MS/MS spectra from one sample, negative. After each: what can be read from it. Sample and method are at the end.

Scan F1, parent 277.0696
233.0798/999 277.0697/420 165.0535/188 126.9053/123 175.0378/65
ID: Ion C12H14NaO6-, likely [M+Na-2H]- of C12H16O6; structure open. Another ion of the same compound would help confirm this.

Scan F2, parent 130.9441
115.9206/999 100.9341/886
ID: Likely inorganic or metal-containing ion.

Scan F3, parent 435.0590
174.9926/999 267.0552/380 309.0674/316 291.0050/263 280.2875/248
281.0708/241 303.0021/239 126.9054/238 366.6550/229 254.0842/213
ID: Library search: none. Formula candidates: C21H15N4O3S2- 0.08.

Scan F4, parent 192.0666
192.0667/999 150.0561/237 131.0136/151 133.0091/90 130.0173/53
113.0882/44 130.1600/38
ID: Ion C10H10NO3-, likely [M-H]- of C10H11NO3; structure open.
Chance of each structure for C10H11NO3 [M-H]-: N-[(E)-2-(2,5-dihydroxyphenyl)ethenyl]acetamide, CC(=O)NC=Cc1cc(O)ccc1O 20%; methyl 4-acetamidobenzoate, COC(=O)c1ccc(NC(C)=O)cc1 6%; Methyl 2-Acetamidobenzoate, COC(=O)c1ccccc1NC(C)=O 5%; not listed 69%

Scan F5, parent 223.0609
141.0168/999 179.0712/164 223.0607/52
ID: Ion C11H11O5-, likely [M-H]- of C11H12O5; structure open. Some main peaks are unassigned, so the spectrum may be mixed.

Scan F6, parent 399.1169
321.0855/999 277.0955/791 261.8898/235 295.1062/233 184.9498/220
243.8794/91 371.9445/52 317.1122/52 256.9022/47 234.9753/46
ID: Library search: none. Formula candidates: C13H24N2O10P- 0.10.

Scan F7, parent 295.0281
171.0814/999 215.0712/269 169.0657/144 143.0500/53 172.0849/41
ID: Fragment formulas: 215.0712 C13H11O3-, 171.0814 C12H11O-, 169.0657 C12H9O-, 143.0500 C10H7O-. Tentatively Desmethylnaproxen-6-O-sulfate, CC(C(=O)O)c1ccc2cc(OS(=O)(=O)O)ccc2c1 (C13H12O6S, [M-H]-).
Chance of each structure for C13H12O6S [M-H]-: Desmethylnaproxen-6-O-sulfate, CC(C(=O)O)c1ccc2cc(OS(=O)(=O)O)ccc2c1 50%; not listed 50%

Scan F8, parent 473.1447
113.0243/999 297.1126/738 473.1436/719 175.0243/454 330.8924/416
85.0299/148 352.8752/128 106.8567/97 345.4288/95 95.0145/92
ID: Best ion formula, uncertain: C24H25O10-.

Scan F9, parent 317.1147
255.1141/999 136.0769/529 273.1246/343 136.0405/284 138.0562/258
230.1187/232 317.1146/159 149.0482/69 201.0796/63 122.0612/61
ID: Tentatively C=CC1=C(C)C(O)(C=C2NC(=O)C(CCC(=O)O)=C2C)NC1=O or a related isomer (C16H18N2O5, [M-H]-).
Chance of each structure for C16H18N2O5 [M-H]-: C=CC1=C(C)C(=O)NC1(O)C=C1NC(=O)C(CCC(=O)O)=C1C 16%; C=CC1=C(C)C(O)(C=C2NC(=O)C(CCC(=O)O)=C2C)NC1=O 11%; C=CC1=C(C)C(=CC2(O)NC(=O)C(CCC(=O)O)=C2C)NC1=O 5%; not listed 68%

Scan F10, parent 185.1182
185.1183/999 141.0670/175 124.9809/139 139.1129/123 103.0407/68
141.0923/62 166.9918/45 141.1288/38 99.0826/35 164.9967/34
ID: Main product ions: 141.1288 C9H17O-, 141.0923 C8H13O2-, 139.1129 C9H15O-, 103.0407 C4H7O3-. Composition C10H17O3-; not identified further.

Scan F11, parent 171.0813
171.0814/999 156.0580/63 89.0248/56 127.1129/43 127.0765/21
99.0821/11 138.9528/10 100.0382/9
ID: Ion C12H11O-, likely [M-H]- of C12H12O; structure open.

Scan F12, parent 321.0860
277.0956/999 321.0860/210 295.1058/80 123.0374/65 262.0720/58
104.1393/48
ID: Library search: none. Formula candidates: C16H12F3N2O2- 0.30; C11H18N2O7P- 0.10. Losses from the precursor: CO2 to 277.0956.

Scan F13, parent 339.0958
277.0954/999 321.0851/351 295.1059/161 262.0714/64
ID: Ion C16H16N2NaO5-, likely [M+Na-2H]- of C16H18N2O5; structure open. Another ion of the same compound would help confirm this.

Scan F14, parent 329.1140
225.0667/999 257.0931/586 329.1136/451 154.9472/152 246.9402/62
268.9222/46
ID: Best ion formula, uncertain: C17H17N2O5-.

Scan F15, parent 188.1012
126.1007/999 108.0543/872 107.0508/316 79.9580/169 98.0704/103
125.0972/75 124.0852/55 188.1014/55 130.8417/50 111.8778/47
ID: Best ion formula, uncertain: C9H15O4-. What was isolated is the M+1 isotope of that ion.

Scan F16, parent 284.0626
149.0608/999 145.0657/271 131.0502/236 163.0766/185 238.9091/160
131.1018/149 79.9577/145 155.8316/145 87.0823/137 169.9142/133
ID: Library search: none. Formula candidates: C12H15ClN3OS- 0.48.

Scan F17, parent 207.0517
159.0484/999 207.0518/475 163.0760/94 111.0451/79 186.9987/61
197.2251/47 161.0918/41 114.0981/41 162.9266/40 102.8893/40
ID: Best ion formula, uncertain: C8H15O2S2-.
Chance of each structure for C8H16O2S2 [M-H]-: 4,6-bis(methylsulfanyl)hexanoic acid, CSCCC(CCC(=O)O)SC 20%; not listed 80%

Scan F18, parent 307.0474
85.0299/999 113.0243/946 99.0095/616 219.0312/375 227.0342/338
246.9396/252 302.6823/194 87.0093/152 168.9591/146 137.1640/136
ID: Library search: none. No formula scored well.

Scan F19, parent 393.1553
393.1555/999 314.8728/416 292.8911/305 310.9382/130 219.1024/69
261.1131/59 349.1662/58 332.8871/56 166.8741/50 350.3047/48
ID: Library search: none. No formula scored well. Losses from the precursor: CO2 to 349.1662, C5H8O4 to 261.1131.

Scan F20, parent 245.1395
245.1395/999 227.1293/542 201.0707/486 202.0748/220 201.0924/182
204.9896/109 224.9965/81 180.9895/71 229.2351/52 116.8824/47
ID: Best ion formula, uncertain: C12H21O5-.

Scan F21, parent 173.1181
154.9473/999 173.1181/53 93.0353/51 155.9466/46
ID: Ion C9H17O3-, likely [M+HCOO]- of C8H16O; structure open. Some main peaks are unassigned, so the spectrum may be mixed.

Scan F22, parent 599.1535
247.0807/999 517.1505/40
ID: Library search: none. Formula candidates: C25H31N2O13S- 0.10.

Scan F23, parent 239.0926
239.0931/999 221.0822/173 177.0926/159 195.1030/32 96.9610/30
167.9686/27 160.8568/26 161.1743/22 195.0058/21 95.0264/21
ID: Assigned ions: 221.0822 C12H13O4-, 195.1030 C11H15O3-, 177.0926 C11H13O2-. Ion C12H15O5-, likely [M-H]- of C12H16O5; structure open.
Chance of each structure for C12H16O5 [M-H]-: 4-[5-(3-carboxypropyl)furan-2-yl]butanoic acid, O=C(O)CCCc1ccc(CCCC(=O)O)o1 20%; phenol A acid, Cc1c(C(C)C(C)O)cc(O)c(C(=O)O)c1O 8%; not listed 72%

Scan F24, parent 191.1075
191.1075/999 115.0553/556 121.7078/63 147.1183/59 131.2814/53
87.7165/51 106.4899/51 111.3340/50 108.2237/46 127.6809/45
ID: Ion C12H15O2-, likely [M-H]- of C12H16O2; structure open.

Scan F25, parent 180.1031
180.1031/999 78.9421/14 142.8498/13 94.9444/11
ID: Best ion formula, uncertain: C10H14NO2-.

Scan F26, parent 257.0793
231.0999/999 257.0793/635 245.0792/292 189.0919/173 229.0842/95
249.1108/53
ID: Composition C13H14NaO4-; not identified further. Another ion of the same compound would help confirm this.

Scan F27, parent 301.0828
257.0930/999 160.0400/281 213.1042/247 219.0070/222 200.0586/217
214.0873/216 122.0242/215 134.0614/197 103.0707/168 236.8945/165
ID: Peaks explained: 257.0930 C14H13N2O3-, 213.1042 C13H13N2O-, 160.0400 C9H6NO2-. Ion C15H13N2O5-, likely [M-H]- of C15H14N2O5; structure open.

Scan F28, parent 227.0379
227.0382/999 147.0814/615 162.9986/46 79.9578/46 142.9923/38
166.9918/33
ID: Ion C10H11O4S-, likely [M-H]- of C10H12O4S; structure open. Class: Organic sulfuric acids and derivatives.
Chance of each structure for C10H12O4S [M-H]-: 4-hydroxy-5,6,7,8-tetrahydronaphthalene-1-sulfonic acid, O=S(=O)(O)c1ccc(O)c2c1CCCC2 13%; 3-but-2-enyl-2-hydroxybenzenesulfonic acid, CC=CCc1cccc(S(=O)(=O)O)c1O 6%; not listed 81%

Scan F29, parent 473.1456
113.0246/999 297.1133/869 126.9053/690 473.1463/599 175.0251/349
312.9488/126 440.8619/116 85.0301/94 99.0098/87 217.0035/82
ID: Assigned ions: 297.1133 C18H17O4-, 175.0251 C6H7O6-, 113.0246 C5H5O3-, 85.0301 C4H5O2-. Best ion formula, uncertain: C24H25O10-.

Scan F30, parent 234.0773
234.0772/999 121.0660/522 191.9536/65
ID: Ion C12H12NO4-, likely [M-H]- of C12H13NO4; structure open.
